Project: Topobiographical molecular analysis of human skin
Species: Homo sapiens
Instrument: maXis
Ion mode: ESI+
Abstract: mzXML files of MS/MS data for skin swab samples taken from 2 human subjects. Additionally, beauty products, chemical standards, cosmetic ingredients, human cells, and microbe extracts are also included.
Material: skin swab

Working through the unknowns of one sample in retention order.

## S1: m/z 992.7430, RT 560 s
97.102	7	C7H13+
177.132	10
241.195	8	C18H25+
259.204	7	C18H27O+
277.216	20	C18H29O2+
295.224	20	C18H31O3+
296.228	9
305.223	7	C23H29+
335.219	14	C20H31O4+
351.248	8	C21H35O4+
369.261	12	C21H37O5+
449.287	8
627.453	7
646.479	7	C35H68NO9+
663.480	7	C39H67O8+
685.466	13
686.465	7
992.739	100	precursor
ID: Best ion formula, uncertain: C57H102NO12+. Confidence 0.57.

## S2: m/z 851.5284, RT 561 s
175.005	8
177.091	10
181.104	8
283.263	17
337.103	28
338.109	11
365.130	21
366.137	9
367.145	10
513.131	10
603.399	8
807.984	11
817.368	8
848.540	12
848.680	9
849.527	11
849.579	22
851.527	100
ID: Best ion formula, uncertain: C45H80KO12+. This ion alone may not settle the call.

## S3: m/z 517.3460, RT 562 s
105.033	22	C7H5O+
105.072	7
109.102	7	C8H13+
141.161	8
153.067	9
175.013	10	C6H8O4P+
177.090	100
178.095	8
233.041	7
239.134	14
251.045	63
323.303	8
377.187	85	C21H30O4P+
378.189	16
379.198	9	C21H32O4P+
395.195	10
515.366	7
517.340	14	precursor
ID: Best ion formula, uncertain: C31H50O4P+. Confidence 0.67.

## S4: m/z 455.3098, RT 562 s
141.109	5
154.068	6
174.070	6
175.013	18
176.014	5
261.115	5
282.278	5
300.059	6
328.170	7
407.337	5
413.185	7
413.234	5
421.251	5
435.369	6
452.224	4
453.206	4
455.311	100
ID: Ion formula C27H44NaO4+; adduct and structure open. This ion alone may not settle the call.

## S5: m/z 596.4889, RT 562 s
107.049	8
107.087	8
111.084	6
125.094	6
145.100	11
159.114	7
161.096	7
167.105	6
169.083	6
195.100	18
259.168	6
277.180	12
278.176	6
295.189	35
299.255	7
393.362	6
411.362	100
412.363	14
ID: Best ion formula, uncertain: C35H66NO6+. A better scan would help confirm this. Much of the strong signal is not assigned to this ion.

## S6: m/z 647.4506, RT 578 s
111.046	4
123.075	3
139.074	4	C8H11O2+
141.110	4
167.067	9
213.075	21	C10H13O5+
214.075	4
236.065	3
253.066	4
309.131	3
325.204	4
327.149	3
337.103	6
343.210	3
455.335	15
456.346	4
645.472	4
647.447	100	precursor
ID: C36H64NaO8+; most likely C36H64O8 as [M+Na]+. No structure assigned. This ion alone may not settle the call. Confidence 0.72.

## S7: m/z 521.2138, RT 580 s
98.984	8
105.031	9
123.044	3	C7H7O2+
141.161	11	C10H21+
142.165	3
177.091	3	C11H13O2+
231.163	3
239.137	12	C15H20NaO+
263.162	3
320.882	3
345.316	3
377.201	3
421.222	3
478.306	3
480.387	3
507.006	3
519.458	6
521.214	100	precursor
ID: C28H34NaO8+; most likely C28H34O8 as [M+Na]+. No structure assigned. This ion alone may not settle the call. Confidence 0.82.

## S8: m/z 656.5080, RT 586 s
105.071	8	C8H9+
135.085	7
137.106	7
151.075	36	C9H11O2+
151.103	7
179.069	29	C10H11O3+
197.080	28	C10H13O4+
207.063	16	C11H11O4+
225.074	100	C11H13O5+
226.078	16
309.278	19	C20H37O2+
313.168	7
337.197	35
355.210	14	C19H31O6+
467.334	98	C27H47O6+
468.336	32
639.475	17	C37H67O8+ (loss of NH3)
640.482	11	C36H66NO8+ (loss of CH4)
ID: Best ion formula, uncertain: C37H70NO8+. A better scan would help confirm this. Confidence 0.66.

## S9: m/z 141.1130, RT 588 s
98.073	7
112.086	37	C5H10N3+ (loss of CH3N)
113.089	5
139.045	5
141.113	100	precursor
ID: [M+H]+ of C6H12N4; best candidate, uncertain: Methenamine, C1N2CN3CN1CN(C2)C3. Confidence 0.61.
Ranked candidates for C6H12N4 [M+H]+: Methenamine, C1N2CN3CN1CN(C2)C3, p=61%; 1,3,5-triazatricyclo[3.3.1.03,7]nonan-7-amine, NC12CN3CN(CN1C3)C2, p=7%; 1,3,5,7-tetrazatricyclo[5.1.1.13,5]decane, C1N2CN1CN1CN(C1)C2, p=4%; none of these, p=28%

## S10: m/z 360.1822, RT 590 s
105.033	30	C7H5O+
163.075	100	C10H11O2+
164.077	16
ID: Likely Di(propylene glycol) dibenzoate, CC(COCC(C)OC(=O)c1ccccc1)OC(=O)c1ccccc1 or a close isomer (C20H22O5, [M+NH4]+). Likely class: Benzene and substituted derivatives. Confidence 0.82.
Ranked candidates for C20H22O5 [M+NH4]+: Di(propylene glycol) dibenzoate, CC(COCC(C)OC(=O)c1ccccc1)OC(=O)c1ccccc1, p=34%; 2-(2-benzoyloxypropoxy)propyl benzoate, CC(COC(=O)c1ccccc1)OCC(C)OC(=O)c1ccccc1, p=14%; 2-(1-benzoyloxypropan-2-yloxy)propyl benzoate, CC(COC(=O)c1ccccc1)OC(C)COC(=O)c1ccccc1, p=6%; 3-(3-benzoyloxypropoxy)propyl benzoate, O=C(OCCCOCCCOC(=O)c1ccccc1)c1ccccc1, p=4%; none of these, p=42%

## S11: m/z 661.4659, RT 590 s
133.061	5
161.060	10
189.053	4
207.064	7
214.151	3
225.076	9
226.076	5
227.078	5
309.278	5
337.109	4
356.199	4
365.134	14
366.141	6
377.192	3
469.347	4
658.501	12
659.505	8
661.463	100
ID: Best ion formula, uncertain: C37H66NaO8+. This ion alone may not settle the call.

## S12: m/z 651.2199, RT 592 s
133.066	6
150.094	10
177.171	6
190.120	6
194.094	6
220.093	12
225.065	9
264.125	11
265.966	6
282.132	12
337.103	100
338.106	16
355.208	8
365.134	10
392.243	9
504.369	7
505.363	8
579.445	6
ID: Best ion formula, uncertain: C36H36NaO10+. A better scan would help confirm this. Confidence 0.89.

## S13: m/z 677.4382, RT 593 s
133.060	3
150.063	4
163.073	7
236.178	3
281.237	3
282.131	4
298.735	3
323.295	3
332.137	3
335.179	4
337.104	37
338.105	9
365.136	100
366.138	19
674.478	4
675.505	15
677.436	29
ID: Best ion formula, uncertain: C37H66KO8+. This ion alone may not settle the call.

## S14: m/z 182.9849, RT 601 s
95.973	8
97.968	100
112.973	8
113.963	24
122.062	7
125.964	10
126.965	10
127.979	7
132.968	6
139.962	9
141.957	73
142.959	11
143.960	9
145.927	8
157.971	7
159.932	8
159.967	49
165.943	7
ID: Likely inorganic or metal-containing ion. A better scan would help confirm this. Confidence 0.72.
